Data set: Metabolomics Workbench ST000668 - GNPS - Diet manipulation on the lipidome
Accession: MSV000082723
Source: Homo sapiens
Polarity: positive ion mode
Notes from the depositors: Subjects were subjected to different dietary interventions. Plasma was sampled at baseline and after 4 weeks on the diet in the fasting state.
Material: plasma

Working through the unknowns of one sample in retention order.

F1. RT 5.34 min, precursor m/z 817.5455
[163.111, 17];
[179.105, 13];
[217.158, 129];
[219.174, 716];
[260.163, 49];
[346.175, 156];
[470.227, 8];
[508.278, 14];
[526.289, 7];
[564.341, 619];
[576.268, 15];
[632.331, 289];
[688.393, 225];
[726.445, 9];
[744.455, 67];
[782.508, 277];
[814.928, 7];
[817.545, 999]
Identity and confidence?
Ion C48H73N4O7+, likely [M+NH4]+ of C48H69N3O7; structure open. Class: Benzene and substituted derivatives.
Annotated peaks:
m/z 217.158 C15H21O+
m/z 219.174 C15H23O+
m/z 260.163 C16H22NO2+
m/z 346.175 C18H24N3O4+
m/z 564.341 C33H46N3O5+
m/z 632.331 C36H46N3O7+
m/z 688.393 C40H54N3O7+
m/z 744.455 C44H62N3O7+
m/z 782.508 C48H68N3O6+
m/z 817.545 C48H73N4O7+ (precursor)
Candidates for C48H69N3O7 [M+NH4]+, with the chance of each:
0.12 CC(C)(C)c1cc(Cn2c(=O)n(Cc3cc(C(C)(C)C)c(O)c(C(C)(C)C)c3)c(=O)n(C(O)c3cc(C(C)(C)C)c(O)c(C(C)(C)C)c3)c2=O)cc(C(C)(C)C)c1O (in silico)
0.04 CC(C)(C)c1cc(Cn2c(=O)n(Cc3cc(C(C)(C)C)c(O)c(C(C)(C)C)c3)c(=O)n(Cc3cc(C(C)(C)C)c(O)c(C(C)(C)CO)c3)c2=O)cc(C(C)(C)C)c1O (in silico)
0.84 something else

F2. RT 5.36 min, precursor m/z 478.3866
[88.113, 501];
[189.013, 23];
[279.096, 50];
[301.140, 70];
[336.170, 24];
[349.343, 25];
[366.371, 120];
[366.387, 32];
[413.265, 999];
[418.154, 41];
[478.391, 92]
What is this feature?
Tentative composition C29H52NO4+. A better scan would help confirm this. Some main peaks are unassigned, so the spectrum may be mixed.

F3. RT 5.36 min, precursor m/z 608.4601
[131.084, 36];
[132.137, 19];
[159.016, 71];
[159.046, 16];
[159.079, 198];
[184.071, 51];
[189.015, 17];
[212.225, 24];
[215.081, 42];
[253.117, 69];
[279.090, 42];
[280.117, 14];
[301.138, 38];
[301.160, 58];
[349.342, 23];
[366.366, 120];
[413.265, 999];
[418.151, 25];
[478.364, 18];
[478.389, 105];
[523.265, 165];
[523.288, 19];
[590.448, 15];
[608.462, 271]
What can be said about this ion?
Ion C32H67NO7P+, likely [M+H]+ of C32H66NO7P; structure open. A better scan would help confirm this.
Annotated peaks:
m/z 159.079 C11H11O+
m/z 215.081 C10H16O3P+
m/z 413.265 C19H42O7P+
m/z 478.389 C29H52NO4+
m/z 608.462 C32H67NO7P+ (precursor)

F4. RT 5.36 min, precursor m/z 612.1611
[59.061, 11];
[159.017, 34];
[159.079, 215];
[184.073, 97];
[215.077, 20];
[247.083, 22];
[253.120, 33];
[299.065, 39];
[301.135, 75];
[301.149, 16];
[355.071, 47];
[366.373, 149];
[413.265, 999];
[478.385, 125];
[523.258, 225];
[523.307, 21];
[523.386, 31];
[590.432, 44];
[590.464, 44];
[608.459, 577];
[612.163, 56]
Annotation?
Reads as siloxane background ion. A better scan would help confirm this.

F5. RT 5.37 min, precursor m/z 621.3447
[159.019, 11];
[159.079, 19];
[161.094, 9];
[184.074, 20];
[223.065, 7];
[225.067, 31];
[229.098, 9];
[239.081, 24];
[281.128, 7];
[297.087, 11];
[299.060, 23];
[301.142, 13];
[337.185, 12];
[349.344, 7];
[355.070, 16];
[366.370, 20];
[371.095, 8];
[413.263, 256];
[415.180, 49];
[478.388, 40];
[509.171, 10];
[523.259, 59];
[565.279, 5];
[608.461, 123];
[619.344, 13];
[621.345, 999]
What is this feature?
Reads as siloxane background ion. A better scan would help confirm this.

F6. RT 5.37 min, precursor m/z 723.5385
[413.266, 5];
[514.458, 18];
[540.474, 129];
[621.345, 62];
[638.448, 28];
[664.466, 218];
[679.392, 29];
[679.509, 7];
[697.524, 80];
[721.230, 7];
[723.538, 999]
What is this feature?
The ion is C39H77N2NaO6P+. Class: Sphingolipids.
Annotated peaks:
m/z 638.448 C34H66NNaO6P+
m/z 664.466 C36H68NNaO6P+
m/z 723.538 C39H77N2NaO6P+ (precursor)

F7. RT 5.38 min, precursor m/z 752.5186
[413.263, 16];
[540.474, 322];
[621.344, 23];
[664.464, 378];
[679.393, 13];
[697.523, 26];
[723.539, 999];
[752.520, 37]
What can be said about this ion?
Tentative composition C42H75NO8P+. A better scan would help confirm this. Some main peaks are unassigned, so the spectrum may be mixed.

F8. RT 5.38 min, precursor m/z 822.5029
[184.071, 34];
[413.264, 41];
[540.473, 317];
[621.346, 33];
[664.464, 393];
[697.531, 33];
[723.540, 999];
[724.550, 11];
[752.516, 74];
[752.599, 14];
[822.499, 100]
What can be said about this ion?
Tentative composition C48H69N3NaO7+. This ion alone may not settle the call.

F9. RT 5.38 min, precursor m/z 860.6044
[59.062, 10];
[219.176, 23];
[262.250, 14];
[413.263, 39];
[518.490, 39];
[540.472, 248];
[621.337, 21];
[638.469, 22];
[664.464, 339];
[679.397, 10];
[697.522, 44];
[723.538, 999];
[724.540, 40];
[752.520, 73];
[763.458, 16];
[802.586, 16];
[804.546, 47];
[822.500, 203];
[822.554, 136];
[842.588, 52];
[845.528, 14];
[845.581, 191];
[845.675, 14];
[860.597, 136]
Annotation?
Probably Hex2Cer 34:2;O2, C46H85NO13, as [M+H]+.
Annotated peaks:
m/z 664.464 C34H66NO11+
m/z 697.522 C40H73O9+
m/z 723.538 C42H75O9+
m/z 804.546 C42H78NO13+
m/z 845.581 C45H83NO13+•

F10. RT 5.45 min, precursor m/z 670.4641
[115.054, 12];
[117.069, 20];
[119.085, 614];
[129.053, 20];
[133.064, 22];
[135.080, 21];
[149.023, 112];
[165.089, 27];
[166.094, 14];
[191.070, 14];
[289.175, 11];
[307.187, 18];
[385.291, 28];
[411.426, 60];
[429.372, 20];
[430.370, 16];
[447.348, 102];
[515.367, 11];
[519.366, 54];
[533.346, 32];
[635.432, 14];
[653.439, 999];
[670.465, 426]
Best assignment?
Ion C40H64NO7+, likely [M+NH4]+ of C40H60O7; structure open.
Annotated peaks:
m/z 119.085 C9H11+
m/z 149.023 C8H5O3+
m/z 519.366 C31H51O6+
m/z 653.439 C40H61O7+
m/z 670.465 C40H64NO7+ (precursor)
Candidates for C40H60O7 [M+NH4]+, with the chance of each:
0.30 CCCCCCCCCCCCCCCCCC(=O)OCC(O)C1OC(c2ccc(C)cc2)OC2COC(c3ccc(C)cc3)OC21
0.03 CCCCCCCCCCCCCCCCCC(=O)OCC(O)C1OC(c2ccc(C)c(C)c2)OC2COC(c3ccccc3)OC21 (in silico)
0.03 CCCCCCCCCCCCCCCC(=O)OCC(O)C1OC(c2ccc(CC)cc2)OC2COC(c3ccc(CC)cc3)OC21 (in silico)
0.64 something else

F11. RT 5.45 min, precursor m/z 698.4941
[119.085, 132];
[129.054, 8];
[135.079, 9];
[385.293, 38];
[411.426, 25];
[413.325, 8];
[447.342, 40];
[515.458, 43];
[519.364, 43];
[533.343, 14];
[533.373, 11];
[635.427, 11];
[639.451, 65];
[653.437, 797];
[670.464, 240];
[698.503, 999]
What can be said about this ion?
Losses from the precursor: C2H4 to 670.464, C2H7N to 653.437. Small ions: 119.085 C9H11+. No confident formula. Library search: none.

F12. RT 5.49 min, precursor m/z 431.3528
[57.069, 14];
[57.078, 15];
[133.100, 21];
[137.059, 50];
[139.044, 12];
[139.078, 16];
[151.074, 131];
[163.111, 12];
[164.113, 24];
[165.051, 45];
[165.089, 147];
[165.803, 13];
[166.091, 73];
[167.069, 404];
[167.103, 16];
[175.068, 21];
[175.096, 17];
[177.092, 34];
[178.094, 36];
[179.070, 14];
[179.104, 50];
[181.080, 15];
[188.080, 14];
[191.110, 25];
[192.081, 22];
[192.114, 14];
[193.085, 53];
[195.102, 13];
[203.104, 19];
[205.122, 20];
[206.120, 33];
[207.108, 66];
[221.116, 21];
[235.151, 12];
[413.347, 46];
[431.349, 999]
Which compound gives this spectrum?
Tentative composition C28H47O3+. A better scan would help confirm this.

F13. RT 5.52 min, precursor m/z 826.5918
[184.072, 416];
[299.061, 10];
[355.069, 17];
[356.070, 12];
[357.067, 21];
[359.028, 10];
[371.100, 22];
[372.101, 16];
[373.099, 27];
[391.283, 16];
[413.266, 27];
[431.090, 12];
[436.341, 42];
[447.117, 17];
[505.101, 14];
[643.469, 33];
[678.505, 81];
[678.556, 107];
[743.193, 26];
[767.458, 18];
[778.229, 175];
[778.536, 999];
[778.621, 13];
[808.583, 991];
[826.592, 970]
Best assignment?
A weak lead: PC 38:4;O, C46H84NO9P, [M+H]+. This ion alone may not settle the call.
Annotated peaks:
m/z 184.072 C5H15NO4P+
m/z 436.341 C26H46NO4+
m/z 678.556 C41H77NO4P+
m/z 778.536 C44H77NO8P+
m/z 808.583 C46H83NO8P+
m/z 826.592 C46H85NO9P+ (precursor)

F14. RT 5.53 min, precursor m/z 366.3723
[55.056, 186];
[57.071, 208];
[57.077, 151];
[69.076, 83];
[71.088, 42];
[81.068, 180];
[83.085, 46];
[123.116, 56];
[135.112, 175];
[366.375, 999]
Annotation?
The ion is C24H48NO+. A better scan would help confirm this.

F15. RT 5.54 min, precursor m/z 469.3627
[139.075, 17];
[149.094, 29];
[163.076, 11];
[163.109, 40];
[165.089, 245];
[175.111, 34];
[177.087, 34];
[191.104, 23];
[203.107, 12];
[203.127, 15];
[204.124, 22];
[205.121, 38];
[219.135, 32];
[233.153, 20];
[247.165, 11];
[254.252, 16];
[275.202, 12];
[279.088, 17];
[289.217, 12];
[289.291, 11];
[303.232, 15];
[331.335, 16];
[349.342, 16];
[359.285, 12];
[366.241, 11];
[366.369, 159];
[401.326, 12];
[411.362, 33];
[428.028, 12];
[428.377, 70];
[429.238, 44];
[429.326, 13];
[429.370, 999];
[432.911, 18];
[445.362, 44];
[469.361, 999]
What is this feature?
Ion C29H50NaO3+, likely [M+Na]+ of C29H50O3; structure open.
Annotated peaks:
m/z 163.109 C9H16NaO+
m/z 469.361 C29H50NaO3+ (precursor)
Candidates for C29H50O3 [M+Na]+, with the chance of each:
0.15 Cc1c(O)c(C)c2c(c1CO)OC(C)(CCCC(C)CCCC(C)CCCC(C)C)CC2
0.10 13-hydroxy-alpha-tocopherol, Cc1c(C)c2c(c(C)c1O)CCC(C)(CCCC(C)CCCC(C)CCCC(C)CO)O2
0.09 Tocopherylquinone, CC1=C(C)C(=O)C(CCC(C)(O)CCCC(C)CCCC(C)CCCC(C)C)=C(C)C1=O
0.07 Cc1c(C)c2c(c(C)c1O)CCC(C)(CCCC(C)CCCC(C)CCCC(C)(C)O)O2
0.59 something else
